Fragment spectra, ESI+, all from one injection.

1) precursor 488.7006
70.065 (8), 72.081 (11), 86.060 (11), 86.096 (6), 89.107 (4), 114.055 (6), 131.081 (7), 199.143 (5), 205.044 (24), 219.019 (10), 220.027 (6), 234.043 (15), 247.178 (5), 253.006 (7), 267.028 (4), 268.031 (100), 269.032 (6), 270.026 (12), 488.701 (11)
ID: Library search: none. No formula scored well. Small ions: 131.081 C5H11N2O2+, 114.055 C5H8NO2+, 86.096 C5H12N+, 86.060 C4H8NO+, 72.081 C4H10N+, 70.065 C4H8N+. Retention time: 5.2 min.

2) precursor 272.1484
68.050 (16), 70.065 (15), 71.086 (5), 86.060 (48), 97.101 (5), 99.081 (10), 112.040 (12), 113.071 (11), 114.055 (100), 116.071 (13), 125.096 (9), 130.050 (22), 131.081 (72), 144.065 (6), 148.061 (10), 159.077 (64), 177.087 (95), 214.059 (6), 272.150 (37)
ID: Ion formula C13H22NO5+; adduct and structure open. This ion alone may not settle the call. Retention time: 4.9 min.

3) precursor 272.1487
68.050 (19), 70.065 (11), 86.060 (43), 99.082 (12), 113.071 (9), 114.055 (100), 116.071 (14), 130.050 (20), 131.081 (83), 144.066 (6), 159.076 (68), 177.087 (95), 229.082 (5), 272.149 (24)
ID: Ion formula C13H22NO5+; adduct and structure open. This ion alone may not settle the call. Some main peaks are unassigned, so the spectrum may be mixed. Retention time: 5.0 min.

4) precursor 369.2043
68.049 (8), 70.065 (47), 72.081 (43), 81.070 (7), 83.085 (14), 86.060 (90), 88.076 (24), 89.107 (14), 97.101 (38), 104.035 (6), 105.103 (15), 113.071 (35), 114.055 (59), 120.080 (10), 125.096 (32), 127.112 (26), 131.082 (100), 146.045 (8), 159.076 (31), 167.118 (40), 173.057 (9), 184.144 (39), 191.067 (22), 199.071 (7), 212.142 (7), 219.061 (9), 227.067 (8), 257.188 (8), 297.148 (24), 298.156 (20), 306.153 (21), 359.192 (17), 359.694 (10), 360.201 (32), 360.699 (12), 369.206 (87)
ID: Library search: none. No formula scored well. Small ions: 167.118 C9H15N2O+, 159.076 C6H11N2O3+, 127.112 C8H15O+, 120.080 C8H10N+, 114.055 C5H8NO2+, 113.071 C5H9N2O+, 104.035 C3H6NO3+, 97.101 C7H13+, 89.107 C4H13N2+, 88.076 C4H10NO+, 86.060 C4H8NO+, 83.085 C6H11+, 81.070 C6H9+, 72.081 C4H10N+, 70.065 C4H8N+, 68.049 C4H6N+. Retention time: 4.9 min.

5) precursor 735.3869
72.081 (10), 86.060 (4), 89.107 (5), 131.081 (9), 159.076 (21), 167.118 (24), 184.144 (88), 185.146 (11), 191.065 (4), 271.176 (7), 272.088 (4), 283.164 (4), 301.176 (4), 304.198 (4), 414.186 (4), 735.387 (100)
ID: Ion formula probably C30H55N8O13+. Retention time: 4.9 min.
Peaks:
  m/z 72.081 C4H10N+
  m/z 86.060 C4H8NO+
  m/z 89.107 C4H13N2+
  m/z 131.081 C5H11N2O2+
  m/z 159.076 C6H11N2O3+
  m/z 167.118 C9H15N2O+
  m/z 184.144 C9H18N3O+
  m/z 191.065 C6H11N2O5+
  m/z 271.176 C12H23N4O3+
  m/z 283.164 C14H23N2O4+
  m/z 304.198 C12H26N5O4+
  m/z 414.186 C18H28N3O8+
  m/z 735.387 C30H55N8O13+ precursor

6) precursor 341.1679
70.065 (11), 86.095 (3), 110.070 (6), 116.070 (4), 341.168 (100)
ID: Ion C14H26N2NaO6+, likely [M+Na]+ of C14H26N2O6; structure open. This ion alone may not settle the call. Retention time: 5.1 min.
Peaks:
  m/z 70.065 C4H8N+
  m/z 116.070 C5H10NO2+
  m/z 341.168 C14H26N2NaO6+ precursor

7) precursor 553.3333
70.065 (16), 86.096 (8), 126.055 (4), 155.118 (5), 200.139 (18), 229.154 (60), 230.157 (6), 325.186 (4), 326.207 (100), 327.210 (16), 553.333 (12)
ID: [M+H]+ of C26H44N6O7; a weak lead is CCC(C)C(NC(=O)C(N)CC(N)=O)C(=O)N1CCCC1C(=O)N1CCCC1C(=O)NC(CC(C)C)C(=O)O or something close to it. Retention time: 5.1 min.
Candidates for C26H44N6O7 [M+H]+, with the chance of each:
  CCC(C)C(NC(=O)C(N)CC(N)=O)C(=O)N1CCCC1C(=O)N1CCCC1C(=O)NC(CC(C)C)C(=O)O (30%)
  CCC(C)C(NC(=O)C1CCCN1C(=O)C1CCCN1C(=O)C(NC(=O)C(N)CC(N)=O)C(C)CC)C(=O)O (in silico) (10%)
  not listed (60%)
Peaks:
  m/z 70.065 C4H8N+
  m/z 86.096 C5H12N+
  m/z 126.055 C6H8NO2+
  m/z 155.118 C8H15N2O+
  m/z 200.139 C9H18N3O2+
  m/z 229.154 C11H21N2O3+
  m/z 325.186 C15H25N4O4+
  m/z 326.207 C16H28N3O4+
  m/z 553.333 C26H45N6O7+ precursor

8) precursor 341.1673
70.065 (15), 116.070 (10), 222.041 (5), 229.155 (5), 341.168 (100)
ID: Ion C14H26N2NaO6+, likely [M+Na]+ of C14H26N2O6; structure open. This ion alone may not settle the call. Retention time: 5.1 min.
Peaks:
  m/z 70.065 C4H8N+
  m/z 116.070 C5H10NO2+
  m/z 229.155 C11H21N2O3+ (loss of C3H5NaO3)
  m/z 341.168 C14H26N2NaO6+ precursor

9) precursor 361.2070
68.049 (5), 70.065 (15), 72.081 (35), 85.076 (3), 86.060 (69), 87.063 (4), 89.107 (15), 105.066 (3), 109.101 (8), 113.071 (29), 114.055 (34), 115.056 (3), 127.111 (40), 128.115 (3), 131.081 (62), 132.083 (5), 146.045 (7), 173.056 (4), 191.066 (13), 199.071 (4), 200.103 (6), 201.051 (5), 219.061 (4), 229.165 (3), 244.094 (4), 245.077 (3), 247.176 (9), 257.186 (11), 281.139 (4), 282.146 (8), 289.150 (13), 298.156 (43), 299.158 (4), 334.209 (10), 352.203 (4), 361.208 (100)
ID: Ion formula probably C15H29N4O6+. The call may need more than this one scan. Retention time: 4.9 min.
Candidates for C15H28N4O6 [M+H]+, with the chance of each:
  Ile-Gln-Thr, CCC(C)C(N)C(=O)NC(CCC(N)=O)C(=O)NC(C(=O)O)C(C)O (17%)
  Leu-Gln-Thr, CC(C)CC(N)C(=O)NC(CCC(N)=O)C(=O)NC(C(=O)O)C(C)O (5%)
  not listed (78%)
Peaks:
  m/z 68.049 C4H6N+
  m/z 70.065 C4H8N+
  m/z 72.081 C4H10N+
  m/z 85.076 C4H9N2+
  m/z 86.060 C4H8NO+
  m/z 89.107 C4H13N2+
  m/z 105.066 C3H9N2O2+
  m/z 109.101 C8H13+
  m/z 113.071 C5H9N2O+
  m/z 114.055 C5H8NO2+
  m/z 127.111 C8H15O+
  m/z 131.081 C5H11N2O2+
  m/z 146.045 C5H8NO4+
  m/z 173.056 C6H9N2O4+ (loss of C9H20N2O2)
  m/z 191.066 C6H11N2O5+ (loss of C9H18N2O)
  m/z 199.071 C8H11N2O4+ (loss of C7H18N2O2)
  m/z 200.103 C8H14N3O3+ (loss of C7H15NO3)
  m/z 201.051 C7H9N2O5+ (loss of C8H20N2O)
  m/z 219.061 C7H11N2O6+ (loss of C8H18N2)
  m/z 229.165 C10H21N4O2+ (loss of C5H8O4)
  m/z 245.077 C9H13N2O6+ (loss of C6H16N2)
  m/z 247.176 C10H23N4O3+ (loss of C5H6O3)
  m/z 257.186 C13H25N2O3+ (loss of C2H4N2O3)
  m/z 289.150 C11H21N4O5+ (loss of C4H8O)
  m/z 361.208 C15H29N4O6+ precursor

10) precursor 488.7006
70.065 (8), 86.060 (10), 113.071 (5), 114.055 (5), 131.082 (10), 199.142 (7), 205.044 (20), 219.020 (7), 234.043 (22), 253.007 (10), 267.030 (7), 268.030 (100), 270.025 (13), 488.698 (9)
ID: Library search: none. No formula scored well. Small ions: 131.082 C5H11N2O2+, 114.055 C5H8NO2+, 86.060 C4H8NO+, 70.065 C4H8N+. Retention time: 5.2 min.

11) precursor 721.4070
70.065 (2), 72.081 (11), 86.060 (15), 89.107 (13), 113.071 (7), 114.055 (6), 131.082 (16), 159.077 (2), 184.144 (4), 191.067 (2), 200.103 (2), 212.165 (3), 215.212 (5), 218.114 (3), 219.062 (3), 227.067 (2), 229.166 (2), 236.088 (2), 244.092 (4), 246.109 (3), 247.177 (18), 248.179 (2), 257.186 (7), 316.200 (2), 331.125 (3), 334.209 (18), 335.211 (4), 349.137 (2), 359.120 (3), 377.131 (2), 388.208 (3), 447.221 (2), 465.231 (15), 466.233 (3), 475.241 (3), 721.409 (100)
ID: Ion formula probably C30H57N8O12+. Retention time: 4.9 min.
Peaks:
  m/z 70.065 C4H8N+
  m/z 72.081 C4H10N+
  m/z 86.060 C4H8NO+
  m/z 89.107 C4H13N2+
  m/z 113.071 C5H9N2O+
  m/z 114.055 C5H8NO2+
  m/z 131.082 C5H11N2O2+
  m/z 159.077 C6H11N2O3+
  m/z 184.144 C9H18N3O+
  m/z 200.103 C8H14N3O3+
  m/z 212.165 C12H22NO2+
  m/z 215.212 C12H27N2O+
  m/z 229.166 C10H21N4O2+
  m/z 247.177 C10H23N4O3+
  m/z 257.186 C13H25N2O3+
  m/z 334.209 C13H28N5O5+
  m/z 475.241 C20H35N4O9+
  m/z 721.409 C30H57N8O12+ precursor

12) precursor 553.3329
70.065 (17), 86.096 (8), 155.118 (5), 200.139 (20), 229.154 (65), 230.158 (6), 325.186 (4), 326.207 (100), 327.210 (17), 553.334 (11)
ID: [M+H]+ of C26H44N6O7; a weak lead is CCC(C)C(NC(=O)C(N)CC(N)=O)C(=O)N1CCCC1C(=O)N1CCCC1C(=O)NC(CC(C)C)C(=O)O or something close to it. Likely class: Polypeptides. Retention time: 5.1 min.
Candidates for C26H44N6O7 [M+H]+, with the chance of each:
  CCC(C)C(NC(=O)C(N)CC(N)=O)C(=O)N1CCCC1C(=O)N1CCCC1C(=O)NC(CC(C)C)C(=O)O (30%)
  CCC(C)C(NC(=O)C1CCCN1C(=O)C1CCCN1C(=O)C(NC(=O)C(N)CC(N)=O)C(C)CC)C(=O)O (in silico) (10%)
  not listed (60%)
Peaks:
  m/z 70.065 C4H8N+
  m/z 86.096 C5H12N+
  m/z 155.118 C8H15N2O+
  m/z 200.139 C9H18N3O2+
  m/z 229.154 C11H21N2O3+
  m/z 325.186 C15H25N4O4+
  m/z 326.207 C16H28N3O4+
  m/z 553.334 C26H45N6O7+ precursor

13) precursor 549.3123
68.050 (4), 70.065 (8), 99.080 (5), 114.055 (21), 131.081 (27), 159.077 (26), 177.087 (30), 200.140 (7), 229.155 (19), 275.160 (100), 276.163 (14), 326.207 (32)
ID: Possibly a dimer of the ion at 275.160. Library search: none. No formula scored well. Small ions: 131.081 C5H11N2O2+, 114.055 C5H8NO2+, 99.080 C6H11O+, 70.065 C4H8N+. Retention time: 5.0 min.

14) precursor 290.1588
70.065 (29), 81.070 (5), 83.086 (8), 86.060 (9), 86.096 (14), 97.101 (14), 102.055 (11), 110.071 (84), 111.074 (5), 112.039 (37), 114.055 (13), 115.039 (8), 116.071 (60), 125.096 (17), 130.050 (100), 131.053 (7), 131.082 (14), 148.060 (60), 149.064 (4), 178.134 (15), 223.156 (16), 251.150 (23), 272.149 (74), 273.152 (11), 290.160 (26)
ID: Ion C13H24NO6+, likely [M+H]+ of C13H23NO6; structure open. Retention time: 4.9 min.
Candidates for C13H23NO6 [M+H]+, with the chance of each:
  2-(3-hydroxyoctanoylamino)pentanedioic acid, CCCCCC(O)CC(=O)NC(CCC(=O)O)C(=O)O (in silico) (15%)
  O=C(O)CCC(NC(=O)CCCCCCCO)C(=O)O (in silico) (3%)
  not listed (82%)
Peaks:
  m/z 70.065 C4H8N+
  m/z 81.070 C6H9+
  m/z 83.086 C6H11+
  m/z 86.060 C4H8NO+
  m/z 86.096 C5H12N+
  m/z 97.101 C7H13+ (loss of C6H11NO6)
  m/z 102.055 C4H8NO2+ (loss of C9H16O4)
  m/z 112.039 C5H6NO2+ (loss of C8H18O4)
  m/z 114.055 C5H8NO2+ (loss of C8H16O4)
  m/z 115.039 C5H7O3+ (loss of C8H17NO3)
  m/z 116.071 C5H10NO2+ (loss of C8H14O4)
  m/z 125.096 C8H13O+ (loss of C5H11NO5)
  m/z 130.050 C5H8NO3+ (loss of C8H16O3)
  m/z 148.060 C5H10NO4+ (loss of C8H14O2)
  m/z 272.149 C13H22NO5+ (loss of H2O)
  m/z 290.160 C13H24NO6+ precursor

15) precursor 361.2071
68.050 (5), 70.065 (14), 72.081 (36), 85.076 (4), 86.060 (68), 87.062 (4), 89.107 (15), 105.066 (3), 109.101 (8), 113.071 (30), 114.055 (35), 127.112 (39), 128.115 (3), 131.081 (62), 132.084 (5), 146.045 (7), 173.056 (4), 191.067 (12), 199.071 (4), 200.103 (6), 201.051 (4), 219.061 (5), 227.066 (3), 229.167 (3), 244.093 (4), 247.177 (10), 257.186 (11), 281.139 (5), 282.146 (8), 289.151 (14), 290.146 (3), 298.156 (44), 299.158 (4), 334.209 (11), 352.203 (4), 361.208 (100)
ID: Ion formula probably C15H29N4O6+. The call may need more than this one scan. Retention time: 4.9 min.
Candidates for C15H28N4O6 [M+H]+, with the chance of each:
  Ile-Gln-Thr, CCC(C)C(N)C(=O)NC(CCC(N)=O)C(=O)NC(C(=O)O)C(C)O (17%)
  Leu-Gln-Thr, CC(C)CC(N)C(=O)NC(CCC(N)=O)C(=O)NC(C(=O)O)C(C)O (5%)
  not listed (78%)
Peaks:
  m/z 68.050 C4H6N+
  m/z 70.065 C4H8N+
  m/z 72.081 C4H10N+
  m/z 85.076 C4H9N2+
  m/z 86.060 C4H8NO+
  m/z 89.107 C4H13N2+
  m/z 105.066 C3H9N2O2+
  m/z 109.101 C8H13+
  m/z 113.071 C5H9N2O+
  m/z 114.055 C5H8NO2+
  m/z 127.112 C8H15O+
  m/z 131.081 C5H11N2O2+
  m/z 146.045 C5H8NO4+
  m/z 173.056 C6H9N2O4+ (loss of C9H20N2O2)
  m/z 191.067 C6H11N2O5+ (loss of C9H18N2O)
  m/z 199.071 C8H11N2O4+ (loss of C7H18N2O2)
  m/z 200.103 C8H14N3O3+ (loss of C7H15NO3)
  m/z 201.051 C7H9N2O5+ (loss of C8H20N2O)
  m/z 219.061 C7H11N2O6+ (loss of C8H18N2)
  m/z 244.093 C9H14N3O5+ (loss of C6H15NO)
  m/z 247.177 C10H23N4O3+ (loss of C5H6O3)
  m/z 257.186 C13H25N2O3+ (loss of C2H4N2O3)
  m/z 289.151 C11H21N4O5+ (loss of C4H8O)
  m/z 361.208 C15H29N4O6+ precursor

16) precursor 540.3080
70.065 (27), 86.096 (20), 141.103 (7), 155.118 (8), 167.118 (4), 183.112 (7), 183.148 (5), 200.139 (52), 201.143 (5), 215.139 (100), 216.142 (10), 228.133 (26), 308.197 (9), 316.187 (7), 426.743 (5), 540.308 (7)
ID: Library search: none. No formula scored well. Small ions: 86.096 C5H12N+, 70.065 C4H8N+. Retention time: 5.2 min.

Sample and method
Source: Burkholderia cenocepacia
MS platform: impact II
Sample: extract: C18 SPE; method: positive mode, impact II; strain: K56-2; genotype: hmgA mutant (pyomelanin-producing); medium: M9 minimal medium
Title: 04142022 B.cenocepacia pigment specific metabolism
